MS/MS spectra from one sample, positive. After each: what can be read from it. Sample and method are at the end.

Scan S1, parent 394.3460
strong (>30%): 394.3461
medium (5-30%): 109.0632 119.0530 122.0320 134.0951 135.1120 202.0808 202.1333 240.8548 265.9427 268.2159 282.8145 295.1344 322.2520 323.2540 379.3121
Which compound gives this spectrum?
Composition C28H44N+; not identified further. A better scan would help confirm this. tR 9.7 min.

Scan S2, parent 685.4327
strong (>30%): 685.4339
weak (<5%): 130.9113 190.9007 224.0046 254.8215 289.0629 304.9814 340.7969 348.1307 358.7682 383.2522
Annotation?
Best ion formula, uncertain: C42H63NaO4P+. A better scan would help confirm this. tR 10.7 min.

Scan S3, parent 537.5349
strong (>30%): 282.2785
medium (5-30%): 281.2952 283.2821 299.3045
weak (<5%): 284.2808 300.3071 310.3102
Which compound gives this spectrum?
[M+H]+ of C34H68N2O2; a weak lead is N-[2-(hexadecanoylamino)ethyl]hexadecanamide, CCCCCCCCCCCCCCCC(=O)NCCNC(=O)CCCCCCCCCCCCCCC or something close to it. Class: Fatty Acyls. tR 11.2 min.
Structure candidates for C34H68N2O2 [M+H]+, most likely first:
N-[2-(hexadecanoylamino)ethyl]hexadecanamide, CCCCCCCCCCCCCCCC(=O)NCCNC(=O)CCCCCCCCCCCCCCC: 68%
none of these: 32%
Assigned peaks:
281.2952 C18H37N2+
282.2785 C18H36NO+
299.3045 C18H39N2O+

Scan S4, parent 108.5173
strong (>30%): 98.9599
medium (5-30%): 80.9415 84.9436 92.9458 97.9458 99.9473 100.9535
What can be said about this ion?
Reads as inorganic or metal-containing ion. tR 12.2 min.

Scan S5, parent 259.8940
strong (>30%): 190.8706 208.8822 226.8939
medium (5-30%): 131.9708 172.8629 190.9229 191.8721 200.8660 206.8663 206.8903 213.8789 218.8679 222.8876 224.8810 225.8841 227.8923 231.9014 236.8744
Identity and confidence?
Reads as inorganic or metal-containing ion. tR 12.3 min.

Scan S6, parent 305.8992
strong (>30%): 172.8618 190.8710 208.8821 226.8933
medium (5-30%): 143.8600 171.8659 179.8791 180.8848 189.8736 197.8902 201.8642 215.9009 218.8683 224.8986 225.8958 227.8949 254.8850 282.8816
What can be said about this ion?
Reads as inorganic or metal-containing ion. tR 12.3 min.

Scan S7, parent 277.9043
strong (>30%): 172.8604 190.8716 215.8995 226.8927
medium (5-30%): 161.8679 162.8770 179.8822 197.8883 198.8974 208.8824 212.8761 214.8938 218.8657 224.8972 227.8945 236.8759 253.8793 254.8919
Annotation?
Reads as inorganic or metal-containing ion. tR 12.4 min.

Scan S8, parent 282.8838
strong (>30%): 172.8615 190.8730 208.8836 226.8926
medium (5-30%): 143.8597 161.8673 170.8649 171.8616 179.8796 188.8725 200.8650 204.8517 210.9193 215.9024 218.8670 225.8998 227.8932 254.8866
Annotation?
Reads as inorganic or metal-containing ion. tR 12.4 min.

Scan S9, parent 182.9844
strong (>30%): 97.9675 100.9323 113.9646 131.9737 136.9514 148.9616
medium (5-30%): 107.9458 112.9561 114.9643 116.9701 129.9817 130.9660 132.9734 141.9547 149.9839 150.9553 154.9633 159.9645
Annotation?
Reads as inorganic or metal-containing ion. tR 12.5 min.

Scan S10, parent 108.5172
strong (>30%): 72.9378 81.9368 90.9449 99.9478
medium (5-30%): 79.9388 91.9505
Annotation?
Reads as inorganic or metal-containing ion. tR 12.5 min.

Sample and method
MS platform: impact
Sample metadata: method: C18 RP-UHPLC, Bruker Maxis Impact, positive ESI; run type: blank
Project: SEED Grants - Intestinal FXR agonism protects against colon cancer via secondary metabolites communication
